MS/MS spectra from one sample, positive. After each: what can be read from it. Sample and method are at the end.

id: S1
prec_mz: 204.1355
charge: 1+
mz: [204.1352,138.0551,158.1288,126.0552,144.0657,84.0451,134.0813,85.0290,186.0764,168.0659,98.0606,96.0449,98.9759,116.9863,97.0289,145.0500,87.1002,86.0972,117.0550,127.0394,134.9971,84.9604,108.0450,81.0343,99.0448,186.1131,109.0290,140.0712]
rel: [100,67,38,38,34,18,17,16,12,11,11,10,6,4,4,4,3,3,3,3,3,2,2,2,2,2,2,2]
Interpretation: Low-mass fragments fit 158.1288 C7H16N3O+, 144.0657 C6H10NO3+, 134.0813 C5H12NO3+, 98.0606 C5H8NO+, 96.0449 C5H6NO+, 85.0290 C4H5O2+. No confident formula. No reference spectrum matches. Observed at 1.0 min.

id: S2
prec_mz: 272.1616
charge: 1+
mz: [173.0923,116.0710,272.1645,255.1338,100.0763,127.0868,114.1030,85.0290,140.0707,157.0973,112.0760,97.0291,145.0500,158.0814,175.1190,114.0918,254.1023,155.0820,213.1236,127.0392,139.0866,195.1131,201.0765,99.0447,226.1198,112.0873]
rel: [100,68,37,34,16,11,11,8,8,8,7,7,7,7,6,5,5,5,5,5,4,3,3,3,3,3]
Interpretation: Low-mass fragments fit 173.0923 C7H13N2O3+, 158.0814 C7H12NO3+, 157.0973 C7H13N2O2+, 145.0500 C6H9O4+, 140.0707 C7H10NO2+, 127.0868 C6H11N2O+, 116.0710 C5H10NO2+, 114.1030 C5H12N3+, 114.0918 C6H12NO+, 112.0760 C6H10NO+, 100.0763 C5H10NO+, 85.0290 C4H5O2+. No confident formula. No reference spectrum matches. Observed at 1.1 min.

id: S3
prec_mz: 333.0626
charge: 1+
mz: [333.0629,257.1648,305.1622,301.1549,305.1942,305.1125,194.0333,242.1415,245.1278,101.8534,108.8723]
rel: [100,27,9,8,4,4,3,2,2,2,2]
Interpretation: Ion formula C12H14N4NaO4S+; adduct and structure open. This ion alone may not settle the call. Observed at 6.1 min.

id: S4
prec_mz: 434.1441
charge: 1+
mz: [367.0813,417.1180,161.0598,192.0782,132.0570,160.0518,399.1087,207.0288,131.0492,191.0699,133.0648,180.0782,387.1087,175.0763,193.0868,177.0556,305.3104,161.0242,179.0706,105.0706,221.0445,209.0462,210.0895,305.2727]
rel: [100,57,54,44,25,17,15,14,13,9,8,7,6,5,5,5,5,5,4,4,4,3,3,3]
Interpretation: Tentatively Cleomiscosin C, COc1cc(C2Oc3c(OC)cc4ccc(=O)oc4c3OC2CO)cc(OC)c1O or a related isomer (C21H20O9, [M+NH4]+). Class: Coumarinolignans. Estimated probability 0.52. Observed at 6.3 min.
Chance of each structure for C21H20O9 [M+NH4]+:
  Cleomiscosin C, COc1cc(C2Oc3c(OC)cc4ccc(=O)oc4c3OC2CO)cc(OC)c1O: 12%
  not listed: 88%
Peak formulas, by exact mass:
  105.0706 C8H9+
  131.0492 C9H7O+
  132.0570 C9H8O+•
  133.0648 C9H9O+
  160.0518 C10H8O2+•
  161.0242 C9H5O3+
  161.0598 C10H9O2+
  175.0763 C11H11O2+
  177.0556 C10H9O3+
  179.0706 C10H11O3+
  191.0699 C11H11O3+
  192.0782 C11H12O3+•
  193.0868 C11H13O3+
  207.0288 C10H7O5+
  367.0813 C20H15O7+ (CH9NO2 lost)
  387.1087 C20H19O8+ (CH5NO lost)
  399.1087 C21H19O8+ (H2O + NH3 lost)
  417.1180 C21H21O9+ (NH3 lost)

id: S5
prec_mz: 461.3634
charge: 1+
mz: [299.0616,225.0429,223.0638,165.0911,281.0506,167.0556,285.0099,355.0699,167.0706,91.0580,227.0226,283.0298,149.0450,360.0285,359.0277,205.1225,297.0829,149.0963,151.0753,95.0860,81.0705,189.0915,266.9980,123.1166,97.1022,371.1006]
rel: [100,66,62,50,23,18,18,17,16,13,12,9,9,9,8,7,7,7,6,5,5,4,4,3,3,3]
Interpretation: Low-mass fragments fit 167.0706 C9H11O3+, 149.0963 C10H13O+, 149.0450 C5H9O5+, 95.0860 C7H11+. No confident formula. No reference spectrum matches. Observed at 8.2 min.

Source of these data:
Source: Mus musculus
Acquired on: Q Exactive
Sample: treatment: iron-deficient diet; material: feces; time: day 68; health: healthy; extract: methanol-water (4:1); method: C18 reverse phase, positive ESI, Q Exactive
Title: Mouse dietary study - iron supplementation and depletion
Repository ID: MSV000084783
